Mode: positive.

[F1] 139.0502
[56.9657,5],[93.0455,4],[95.0862,3],[121.0399,100] C6H5N2O+,[122.0436,7],[139.0504,6] C6H7N2O2+ (precursor).
Result: Ion formula probably C6H7N2O2+. This spectrum alone may not be enough to confirm it. Estimated probability 0.84. CE 35.
Ranked candidates for C6H6N2O2 [M+H]+: Urocanic acid, O=C(O)C=Cc1cnc[nH]1: 0.36 | 2-aminonicotinic acid, Nc1ncccc1C(=O)O: 0.06 | something else: 0.58

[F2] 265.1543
[86.0970,100] C5H12N+,[87.1013,4],[98.9858,7],[164.0360,4],[265.1545,38] C14H21N2O3+ (precursor).
Result: Tentatively Propacetamol, CCN(CC)CC(=O)Oc1ccc(NC(C)=O)cc1 (C14H20N2O3, [M+H]+). Estimated probability 0.58. CE 35.
Ranked candidates for C14H20N2O3 [M+H]+: Propacetamol, CCN(CC)CC(=O)Oc1ccc(NC(C)=O)cc1: 0.58 | something else: 0.42

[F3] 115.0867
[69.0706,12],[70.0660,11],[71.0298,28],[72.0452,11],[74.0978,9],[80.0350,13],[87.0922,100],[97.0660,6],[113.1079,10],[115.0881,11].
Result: Mass differences fit CO to 87.0922, CH3NO to 70.0660. CE 35.

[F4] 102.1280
[58.0660,3] C3H8N+,[72.0815,1] C4H10N+,[74.0971,10] C4H12N+,[102.1281,100] C6H16N+ (precursor).
Result: Likely Triethylamine, CCN(CC)CC (C6H15N, [M+H]+). Class: Organonitrogen compounds. Estimated probability 0.77. CE 35.
Ranked candidates for C6H15N [M+H]+: Triethylamine, CCN(CC)CC: 0.77 | something else: 0.23

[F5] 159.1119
[56.9659,6],[72.0458,16],[72.0816,30] C4H10N+,[90.9773,34],[95.0870,20],[99.0922,89] C5H11N2+,[113.9651,12],[159.1128,100] C7H15N2O2+ (precursor).
Result: Likely formula C7H14N2O2 ([M+H]+, ion C7H15N2O2+). Estimated probability 0.72. CE 35.

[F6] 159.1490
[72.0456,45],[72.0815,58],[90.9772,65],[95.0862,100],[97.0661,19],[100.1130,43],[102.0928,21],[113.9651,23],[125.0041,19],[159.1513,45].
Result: Ion formula probably C8H19N2O+. This spectrum alone may not be enough to confirm it. CE 35.

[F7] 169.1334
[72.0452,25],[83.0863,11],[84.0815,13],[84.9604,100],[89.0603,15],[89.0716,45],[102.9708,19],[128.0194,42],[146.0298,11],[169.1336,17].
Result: The ion is C9H17N2O+. Another ion of the same compound would help confirm this. Some main peaks are unassigned, so the spectrum may be mixed. CE 35.

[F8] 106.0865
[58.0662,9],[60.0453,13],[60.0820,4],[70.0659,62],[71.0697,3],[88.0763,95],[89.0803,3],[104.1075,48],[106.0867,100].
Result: Mass differences fit H2O to 88.0763, 2 H2O to 70.0659, C2H6O to 60.0453. CE 35.

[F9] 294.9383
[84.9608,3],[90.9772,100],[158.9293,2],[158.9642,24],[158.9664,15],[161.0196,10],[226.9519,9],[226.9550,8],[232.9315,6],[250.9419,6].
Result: Reads as inorganic or metal-containing ion. Estimated probability 0.80. CE 35.

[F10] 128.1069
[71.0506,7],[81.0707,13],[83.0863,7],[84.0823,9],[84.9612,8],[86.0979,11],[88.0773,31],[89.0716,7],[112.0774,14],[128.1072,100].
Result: The ion is C7H14NO+. CE 35.

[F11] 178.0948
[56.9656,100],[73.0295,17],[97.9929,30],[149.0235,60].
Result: The ion is C7H13N3NaO+. Another ion of the same compound would help confirm this. Some main peaks are unassigned, so the spectrum may be mixed. CE 35.

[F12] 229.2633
[86.0970,13] C5H12N+,[128.1435,100] C8H18N+,[129.1470,9],[229.2637,5] C14H33N2+ (precursor).
Result: Likely formula C14H32N2 ([M+H]+, ion C14H33N2+). Estimated probability 0.86. CE 35.

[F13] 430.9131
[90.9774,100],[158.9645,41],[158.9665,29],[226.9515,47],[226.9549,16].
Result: Reads as inorganic or metal-containing ion. Estimated probability 0.65. CE 35.

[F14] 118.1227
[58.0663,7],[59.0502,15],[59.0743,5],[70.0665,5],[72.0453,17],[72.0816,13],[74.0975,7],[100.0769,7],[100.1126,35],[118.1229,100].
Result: Ion formula probably C6H16NO+. This spectrum alone may not be enough to confirm it. CE 35.

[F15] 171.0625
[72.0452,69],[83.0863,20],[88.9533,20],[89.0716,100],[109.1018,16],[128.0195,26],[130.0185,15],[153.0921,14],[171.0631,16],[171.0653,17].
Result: Ion formula probably C6H12NaO4+. This spectrum alone may not be enough to confirm it. Some main peaks are unassigned, so the spectrum may be mixed. CE 35.

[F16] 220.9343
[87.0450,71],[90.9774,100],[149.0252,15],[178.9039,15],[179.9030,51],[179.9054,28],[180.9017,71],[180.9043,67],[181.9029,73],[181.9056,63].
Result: Reads as inorganic or metal-containing ion. Estimated probability 0.80. CE 35.

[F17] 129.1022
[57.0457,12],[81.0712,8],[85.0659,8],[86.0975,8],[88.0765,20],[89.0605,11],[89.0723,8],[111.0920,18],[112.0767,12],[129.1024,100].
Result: Ion formula probably C6H13N2O+. This spectrum alone may not be enough to confirm it. CE 35.

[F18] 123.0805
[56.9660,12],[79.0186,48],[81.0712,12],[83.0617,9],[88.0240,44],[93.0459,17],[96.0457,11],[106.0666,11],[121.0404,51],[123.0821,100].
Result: Ion formula probably C8H11O+. This spectrum alone may not be enough to confirm it. CE 35.

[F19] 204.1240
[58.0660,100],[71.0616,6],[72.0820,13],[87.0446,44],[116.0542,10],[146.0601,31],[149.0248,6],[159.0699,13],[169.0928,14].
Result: Mass differences fit C5H8O4 to 72.0820, C6H10O4 to 58.0660. CE 35.

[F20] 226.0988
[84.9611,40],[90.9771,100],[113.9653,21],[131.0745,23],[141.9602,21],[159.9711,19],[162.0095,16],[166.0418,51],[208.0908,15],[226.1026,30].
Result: Likely formula C12H16ClNO ([M+H]+, ion C12H17ClNO+). Some main peaks are unassigned, so the spectrum may be mixed. CE 35.

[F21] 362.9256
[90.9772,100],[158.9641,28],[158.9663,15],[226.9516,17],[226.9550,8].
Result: Reads as inorganic or metal-containing ion. Estimated probability 0.80. CE 35.

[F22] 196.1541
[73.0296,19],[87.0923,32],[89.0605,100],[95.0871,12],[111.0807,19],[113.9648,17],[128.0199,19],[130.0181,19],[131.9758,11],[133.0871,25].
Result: Ion formula probably C8H22NO4+. This spectrum alone may not be enough to confirm it. CE 35.

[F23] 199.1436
[74.0972,100] C4H12N+,[84.0815,62] C5H10N+,[100.0763,27] C5H10NO+,[125.0043,25],[128.9511,40],[146.9613,30],[158.0050,20],[158.9639,18],[169.1338,71] C9H17N2O+,[199.1445,45] C10H19N2O2+ (precursor).
Result: Ion formula probably C10H19N2O2+. Another ion of the same compound would help confirm this. Estimated probability 0.70. CE 35.

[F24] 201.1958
[74.0978,13],[84.9612,8],[99.0921,100] C5H11N2+,[107.0869,8],[128.9524,12],[146.9632,9],[155.1560,9],[167.1070,15],[199.1833,9],[201.1961,56] C11H25N2O+ (precursor).
Result: Ion formula probably C11H25N2O+. Estimated probability 0.65. CE 35.

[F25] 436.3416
[57.0712,9],[71.0869,19],[149.0235,100] C8H5O3+,[167.0357,14].
Result: Likely formula C26H42O4 ([M+NH4]+, ion C26H46NO4+). Estimated probability 0.93. CE 35.
Ranked candidates for C26H42O4 [M+NH4]+: Dinonyl phthalate, CCCCCCCCCOC(=O)c1ccccc1C(=O)OCCCCCCCCC: 0.11 | Octyl decyl phthalate, CCCCCCCCCCOC(=O)c1ccccc1C(=O)OCCCCCCCC: 0.05 | 1-O-heptyl 2-O-undecyl benzene-1,2-dicarboxylate, CCCCCCCCCCCOC(=O)c1ccccc1C(=O)OCCCCCCC: 0.04 | bis(2-ethylheptyl) benzene-1,2-dicarboxylate, CCCCCC(CC)COC(=O)c1ccccc1C(=O)OCC(CC)CCCCC: 0.03 | something else: 0.77

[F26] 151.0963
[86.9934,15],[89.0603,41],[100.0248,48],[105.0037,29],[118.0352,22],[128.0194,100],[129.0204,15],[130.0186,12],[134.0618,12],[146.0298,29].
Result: The ion is C6H15O4+. Some main peaks are unassigned, so the spectrum may be mixed. CE 35.

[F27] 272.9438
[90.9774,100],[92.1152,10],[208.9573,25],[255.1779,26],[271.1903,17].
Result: Reads as inorganic or metal-containing ion. Estimated probability 0.80. CE 35.

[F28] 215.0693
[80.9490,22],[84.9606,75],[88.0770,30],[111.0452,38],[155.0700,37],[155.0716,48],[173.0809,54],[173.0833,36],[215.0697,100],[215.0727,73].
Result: No confident match or formula. CE 35.

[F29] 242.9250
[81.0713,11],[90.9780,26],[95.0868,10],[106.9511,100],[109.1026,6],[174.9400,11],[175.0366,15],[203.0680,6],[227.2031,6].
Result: Probably not a sample metabolite as such: salt cluster ion, C3HO4F3Na2K+. Estimated probability 0.95. CE 35.

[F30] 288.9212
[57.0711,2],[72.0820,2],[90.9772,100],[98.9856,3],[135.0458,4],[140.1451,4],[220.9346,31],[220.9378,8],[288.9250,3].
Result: Reads as inorganic or metal-containing ion. Estimated probability 0.80. CE 35.

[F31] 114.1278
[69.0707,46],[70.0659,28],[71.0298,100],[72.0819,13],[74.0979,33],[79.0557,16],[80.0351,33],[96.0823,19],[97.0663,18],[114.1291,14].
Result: Mass differences fit C3H6 to 72.0819, C2H7N to 69.0707. CE 35.

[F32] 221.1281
[58.0660,76] C3H8N+,[59.0698,4],[87.0455,8],[90.9781,8],[148.0394,8] C8H6NO2+,[148.0758,6] C9H10NO+,[176.0706,68] C10H10NO2+,[177.0744,9],[219.1163,4],[221.1285,100] C12H17N2O2+ (precursor).
Result: Ion formula probably C12H17N2O2+. This spectrum alone may not be enough to confirm it. Estimated probability 0.83. CE 35.
Ranked candidates for C12H16N2O2 [M+H]+: O=c1cccc2n1CC1CC2CN(CO)C1: 0.47 | CN1CC2CC(C1)C(O)n1c2cccc1=O: 0.04 | something else: 0.49

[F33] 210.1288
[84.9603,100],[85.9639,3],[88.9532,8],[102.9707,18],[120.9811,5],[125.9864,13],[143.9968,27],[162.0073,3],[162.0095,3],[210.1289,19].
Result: Probably not a sample metabolite as such: calcium adduct ion, CaC11H22O+. Estimated probability 0.54. CE 35.

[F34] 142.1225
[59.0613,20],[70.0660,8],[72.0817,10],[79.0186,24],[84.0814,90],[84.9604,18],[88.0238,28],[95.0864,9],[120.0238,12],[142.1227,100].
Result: The ion is C8H16NO+. Another ion of the same compound would help confirm this. CE 35.
